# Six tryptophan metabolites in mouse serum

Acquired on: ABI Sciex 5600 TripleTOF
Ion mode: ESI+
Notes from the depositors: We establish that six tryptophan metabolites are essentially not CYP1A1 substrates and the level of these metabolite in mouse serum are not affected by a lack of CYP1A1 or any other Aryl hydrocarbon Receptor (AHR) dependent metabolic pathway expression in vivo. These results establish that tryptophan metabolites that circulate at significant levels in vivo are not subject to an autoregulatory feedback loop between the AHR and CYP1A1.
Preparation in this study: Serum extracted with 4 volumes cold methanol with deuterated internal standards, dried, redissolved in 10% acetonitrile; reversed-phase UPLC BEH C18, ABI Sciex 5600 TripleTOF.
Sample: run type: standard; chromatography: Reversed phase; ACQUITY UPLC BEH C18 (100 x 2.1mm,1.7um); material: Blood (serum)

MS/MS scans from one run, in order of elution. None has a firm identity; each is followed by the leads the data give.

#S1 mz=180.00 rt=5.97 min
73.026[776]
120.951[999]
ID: Likely inorganic or metal-containing ion. A better scan would help confirm this. Estimated probability 0.78.

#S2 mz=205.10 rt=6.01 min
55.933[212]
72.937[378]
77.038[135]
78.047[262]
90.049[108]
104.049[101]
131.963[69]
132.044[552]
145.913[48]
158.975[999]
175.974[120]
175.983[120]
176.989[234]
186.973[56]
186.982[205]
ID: No formula scored well. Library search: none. The spectrum may be mixed.

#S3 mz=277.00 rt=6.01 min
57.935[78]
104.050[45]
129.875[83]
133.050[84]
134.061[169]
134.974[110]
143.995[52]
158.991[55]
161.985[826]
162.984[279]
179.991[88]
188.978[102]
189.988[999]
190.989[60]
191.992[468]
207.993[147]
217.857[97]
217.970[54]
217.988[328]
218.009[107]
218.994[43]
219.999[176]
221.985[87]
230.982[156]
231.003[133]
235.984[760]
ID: Likely inorganic or metal-containing ion. Estimated probability 0.80.

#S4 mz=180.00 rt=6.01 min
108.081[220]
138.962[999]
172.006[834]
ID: Likely inorganic or metal-containing ion. A better scan would help confirm this. Estimated probability 0.78.

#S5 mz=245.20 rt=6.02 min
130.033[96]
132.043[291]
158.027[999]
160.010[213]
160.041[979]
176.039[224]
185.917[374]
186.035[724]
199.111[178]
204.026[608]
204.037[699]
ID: Likely inorganic or metal-containing ion. A better scan would help confirm this. Estimated probability 0.78.

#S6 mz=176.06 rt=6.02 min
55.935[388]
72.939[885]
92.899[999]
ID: Likely inorganic or metal-containing ion. A better scan would help confirm this. Estimated probability 0.78.

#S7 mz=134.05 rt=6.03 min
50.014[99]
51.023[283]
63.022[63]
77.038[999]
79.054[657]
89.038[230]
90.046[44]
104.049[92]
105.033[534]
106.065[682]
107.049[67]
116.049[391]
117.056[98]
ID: Likely inorganic or metal-containing ion. A better scan would help confirm this. Estimated probability 0.78.

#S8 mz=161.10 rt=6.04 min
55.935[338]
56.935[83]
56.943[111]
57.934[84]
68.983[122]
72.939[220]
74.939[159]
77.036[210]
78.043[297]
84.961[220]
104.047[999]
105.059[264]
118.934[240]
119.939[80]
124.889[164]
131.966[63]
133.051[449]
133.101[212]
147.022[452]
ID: Likely inorganic or metal-containing ion. A better scan would help confirm this. Estimated probability 0.78.

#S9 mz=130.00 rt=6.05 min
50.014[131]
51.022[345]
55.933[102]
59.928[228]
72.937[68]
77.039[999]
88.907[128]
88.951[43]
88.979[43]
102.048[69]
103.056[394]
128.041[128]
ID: Likely inorganic or metal-containing ion. A better scan would help confirm this. Estimated probability 0.78.

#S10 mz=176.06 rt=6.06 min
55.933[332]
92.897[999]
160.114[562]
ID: Likely inorganic or metal-containing ion. A better scan would help confirm this. Estimated probability 0.78.

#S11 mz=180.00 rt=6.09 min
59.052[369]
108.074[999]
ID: Likely inorganic or metal-containing ion. A better scan would help confirm this. Estimated probability 0.78.

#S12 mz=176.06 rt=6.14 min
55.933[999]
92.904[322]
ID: Likely inorganic or metal-containing ion. A better scan would help confirm this. Estimated probability 0.78.

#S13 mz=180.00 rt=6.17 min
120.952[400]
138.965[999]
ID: Likely inorganic or metal-containing ion. A better scan would help confirm this. Estimated probability 0.78.

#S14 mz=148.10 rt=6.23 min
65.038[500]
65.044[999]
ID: Likely inorganic or metal-containing ion. A better scan would help confirm this. Estimated probability 0.74.

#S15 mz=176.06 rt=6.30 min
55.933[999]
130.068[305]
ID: Likely inorganic or metal-containing ion. A better scan would help confirm this. Estimated probability 0.78.

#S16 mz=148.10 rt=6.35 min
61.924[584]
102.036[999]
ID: Likely inorganic or metal-containing ion. A better scan would help confirm this. Estimated probability 0.78.

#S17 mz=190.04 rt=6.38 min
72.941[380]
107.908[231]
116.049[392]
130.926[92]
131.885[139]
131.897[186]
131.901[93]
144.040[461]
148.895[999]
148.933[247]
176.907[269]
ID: Likely inorganic or metal-containing ion. Estimated probability 0.80.

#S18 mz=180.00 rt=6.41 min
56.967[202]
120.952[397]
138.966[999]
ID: Likely inorganic or metal-containing ion. A better scan would help confirm this. Estimated probability 0.78.

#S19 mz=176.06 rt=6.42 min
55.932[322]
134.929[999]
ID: Likely inorganic or metal-containing ion. A better scan would help confirm this. Estimated probability 0.78.
